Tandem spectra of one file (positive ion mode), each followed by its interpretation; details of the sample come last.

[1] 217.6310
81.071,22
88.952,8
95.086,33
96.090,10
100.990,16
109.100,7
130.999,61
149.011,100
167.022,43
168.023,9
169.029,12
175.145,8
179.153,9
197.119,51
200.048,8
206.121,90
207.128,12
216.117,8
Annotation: Unassigned. tR 8.9 min.

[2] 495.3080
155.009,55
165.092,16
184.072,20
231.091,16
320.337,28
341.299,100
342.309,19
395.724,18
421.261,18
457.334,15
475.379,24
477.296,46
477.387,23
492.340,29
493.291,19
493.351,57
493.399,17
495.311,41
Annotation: Best ion formula, uncertain: C24H48O8P+. A better scan would help confirm this. tR 8.9 min.

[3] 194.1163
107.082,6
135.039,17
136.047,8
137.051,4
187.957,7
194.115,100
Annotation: Best ion formula, uncertain: C11H16NO2+. tR 9.0 min.

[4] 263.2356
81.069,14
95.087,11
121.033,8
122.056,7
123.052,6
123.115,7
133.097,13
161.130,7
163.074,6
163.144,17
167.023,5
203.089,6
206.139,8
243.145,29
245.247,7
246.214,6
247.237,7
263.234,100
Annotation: Best ion formula, uncertain: C18H31O+. Possibly formed in the source. tR 9.0 min.

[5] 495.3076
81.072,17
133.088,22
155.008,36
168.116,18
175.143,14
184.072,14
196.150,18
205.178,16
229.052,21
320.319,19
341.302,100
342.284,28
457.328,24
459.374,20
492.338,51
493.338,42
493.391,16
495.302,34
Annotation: Best ion formula, uncertain: C24H48O8P+. A better scan would help confirm this. Some main peaks are unassigned, so the spectrum may be mixed. tR 8.9 min.

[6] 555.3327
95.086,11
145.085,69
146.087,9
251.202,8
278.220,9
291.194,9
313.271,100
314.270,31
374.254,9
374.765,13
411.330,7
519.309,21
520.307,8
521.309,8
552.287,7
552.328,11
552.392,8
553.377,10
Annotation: Losses from the precursor: 2 H2O to 519.309. Low-mass fragments fit 95.086 C7H11+. tR 9.0 min.

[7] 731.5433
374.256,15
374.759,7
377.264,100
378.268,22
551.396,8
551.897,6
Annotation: Best ion formula, uncertain: C42H76NaO8+. A better scan would help confirm this. tR 9.0 min.

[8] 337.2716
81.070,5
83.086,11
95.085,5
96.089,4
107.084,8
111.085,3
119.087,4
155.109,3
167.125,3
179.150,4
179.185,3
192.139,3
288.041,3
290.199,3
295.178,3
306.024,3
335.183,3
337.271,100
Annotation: Best ion formula, uncertain: C21H37O3+. tR 9.0 min.

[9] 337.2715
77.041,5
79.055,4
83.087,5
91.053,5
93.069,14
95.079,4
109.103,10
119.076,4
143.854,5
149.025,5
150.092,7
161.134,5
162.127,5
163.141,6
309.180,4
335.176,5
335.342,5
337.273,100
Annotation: Best ion formula, uncertain: C21H37O3+. tR 8.9 min.

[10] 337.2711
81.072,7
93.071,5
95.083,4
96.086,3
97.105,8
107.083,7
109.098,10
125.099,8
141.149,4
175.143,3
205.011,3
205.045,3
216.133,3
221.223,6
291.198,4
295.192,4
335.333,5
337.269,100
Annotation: Best ion formula, uncertain: C21H37O3+. A better scan would help confirm this. tR 8.9 min.

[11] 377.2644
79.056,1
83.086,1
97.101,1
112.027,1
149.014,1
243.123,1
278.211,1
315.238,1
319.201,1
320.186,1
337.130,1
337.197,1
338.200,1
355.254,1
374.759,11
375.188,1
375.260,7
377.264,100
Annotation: Low-mass fragments fit 97.101 C7H13+, 83.086 C6H11+. tR 8.9 min.

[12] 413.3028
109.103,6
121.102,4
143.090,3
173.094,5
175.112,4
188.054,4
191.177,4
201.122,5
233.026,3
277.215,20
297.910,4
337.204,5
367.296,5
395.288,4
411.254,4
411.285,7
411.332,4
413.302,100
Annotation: Composition C27H41O3+; not identified further. tR 8.9 min.

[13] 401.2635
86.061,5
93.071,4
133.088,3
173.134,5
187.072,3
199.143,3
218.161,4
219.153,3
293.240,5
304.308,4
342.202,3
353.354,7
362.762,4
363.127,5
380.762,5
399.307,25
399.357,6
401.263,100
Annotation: Best ion formula, uncertain: C23H38NaO4+. A better scan would help confirm this. tR 9.0 min.

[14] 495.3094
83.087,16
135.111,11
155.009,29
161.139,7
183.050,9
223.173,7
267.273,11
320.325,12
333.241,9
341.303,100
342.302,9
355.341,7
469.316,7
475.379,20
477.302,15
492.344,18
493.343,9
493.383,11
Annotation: Best ion formula, uncertain: C24H48O8P+. A better scan would help confirm this. tR 8.8 min.
Fragment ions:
341.303: C21H41O3+ (C3H7O5P lost)
333.241: C21H33O3+ (C3H15O5P lost)
155.009: C3H8O5P+

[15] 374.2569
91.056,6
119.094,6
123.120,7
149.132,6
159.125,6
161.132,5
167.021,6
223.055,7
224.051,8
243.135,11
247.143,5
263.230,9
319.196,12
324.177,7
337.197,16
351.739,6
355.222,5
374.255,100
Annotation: Low-mass fragments fit 161.132 C12H17+, 149.132 C11H17+. tR 9.0 min.

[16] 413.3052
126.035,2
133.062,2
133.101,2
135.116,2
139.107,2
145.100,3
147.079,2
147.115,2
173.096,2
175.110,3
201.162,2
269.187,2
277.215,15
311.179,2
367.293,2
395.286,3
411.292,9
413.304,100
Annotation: Composition C27H41O3+; not identified further. A better scan would help confirm this. tR 8.9 min.
Possible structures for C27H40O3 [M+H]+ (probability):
Calcipotriol, C=C1C(=CC=C2CCCC3(C)C2CCC3C(C)C=CC(O)C2CC2)CC(O)CC1O 0.34
CC(C=CC1CC1C)C1CCC2C1(C)CCC1C23C=CC2(CC(O)CCC12C)OO3 0.03
CC(C)C(O)CCC(C)C1CCC2C3C=CC4=CC(=O)C5OC5C4(C)C3CCC12C 0.03
none of these 0.60
Fragment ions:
413.304: precursor
277.215: C18H29O2+ (C9H12O lost)
269.187: C19H25O+ (C8H16O2 lost)
201.162: C15H21+
175.110: C12H15O+
173.096: C12H13O+
147.115: C11H15+
147.079: C10H11O+
145.100: C11H13+
135.116: C10H15+
133.101: C10H13+

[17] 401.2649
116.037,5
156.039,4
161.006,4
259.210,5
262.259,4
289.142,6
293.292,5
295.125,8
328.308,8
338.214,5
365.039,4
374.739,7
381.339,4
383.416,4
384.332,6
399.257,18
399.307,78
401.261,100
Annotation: Best ion formula, uncertain: C23H38NaO4+. A better scan would help confirm this. tR 9.0 min.

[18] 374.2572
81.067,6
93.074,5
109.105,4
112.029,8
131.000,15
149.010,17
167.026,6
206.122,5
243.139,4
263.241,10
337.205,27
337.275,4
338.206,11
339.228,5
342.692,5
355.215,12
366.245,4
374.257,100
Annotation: No annotation. tR 9.0 min.

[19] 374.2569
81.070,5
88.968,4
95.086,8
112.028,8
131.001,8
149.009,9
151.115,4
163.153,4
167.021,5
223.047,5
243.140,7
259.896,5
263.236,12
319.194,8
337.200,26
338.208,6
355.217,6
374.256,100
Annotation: Low-mass fragments fit 95.086 C7H11+, 81.070 C6H9+. tR 8.9 min.

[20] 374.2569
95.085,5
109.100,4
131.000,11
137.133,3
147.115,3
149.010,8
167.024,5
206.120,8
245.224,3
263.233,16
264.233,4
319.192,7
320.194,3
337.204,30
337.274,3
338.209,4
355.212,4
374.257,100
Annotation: Low-mass fragments fit 95.085 C7H11+. tR 9.0 min.

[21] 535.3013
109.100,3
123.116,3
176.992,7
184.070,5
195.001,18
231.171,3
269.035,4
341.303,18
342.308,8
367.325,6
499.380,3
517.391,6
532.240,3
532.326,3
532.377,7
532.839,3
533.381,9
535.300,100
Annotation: Best ion formula, uncertain: C24H49NaO9P+. A better scan would help confirm this. tR 8.8 min.

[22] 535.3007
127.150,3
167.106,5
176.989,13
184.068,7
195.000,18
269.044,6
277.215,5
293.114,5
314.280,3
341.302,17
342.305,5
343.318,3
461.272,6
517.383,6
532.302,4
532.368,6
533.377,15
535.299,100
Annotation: Best ion formula, uncertain: C24H49NaO9P+. A better scan would help confirm this. tR 8.8 min.

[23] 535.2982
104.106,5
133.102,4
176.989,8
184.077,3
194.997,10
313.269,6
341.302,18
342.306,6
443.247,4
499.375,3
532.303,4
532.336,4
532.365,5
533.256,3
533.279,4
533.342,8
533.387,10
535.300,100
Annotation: Best ion formula, uncertain: C24H49NaO9P+. A better scan would help confirm this. tR 8.9 min.

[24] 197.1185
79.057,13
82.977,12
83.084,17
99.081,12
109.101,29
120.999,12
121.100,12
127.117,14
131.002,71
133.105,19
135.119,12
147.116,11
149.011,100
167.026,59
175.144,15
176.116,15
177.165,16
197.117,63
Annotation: Low-mass fragments fit 121.100 C9H13+, 109.101 C8H13+, 99.081 C6H11O+. tR 9.0 min.

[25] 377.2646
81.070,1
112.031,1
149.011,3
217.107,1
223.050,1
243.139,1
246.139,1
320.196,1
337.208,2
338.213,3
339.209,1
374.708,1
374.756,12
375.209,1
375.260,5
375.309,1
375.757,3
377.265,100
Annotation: Best ion formula, uncertain: C21H38NaO4+. This spectrum alone may not be enough to confirm it. tR 8.9 min.

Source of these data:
Sample origin: Mus musculus
Mass spectrometer: maXis
Preparation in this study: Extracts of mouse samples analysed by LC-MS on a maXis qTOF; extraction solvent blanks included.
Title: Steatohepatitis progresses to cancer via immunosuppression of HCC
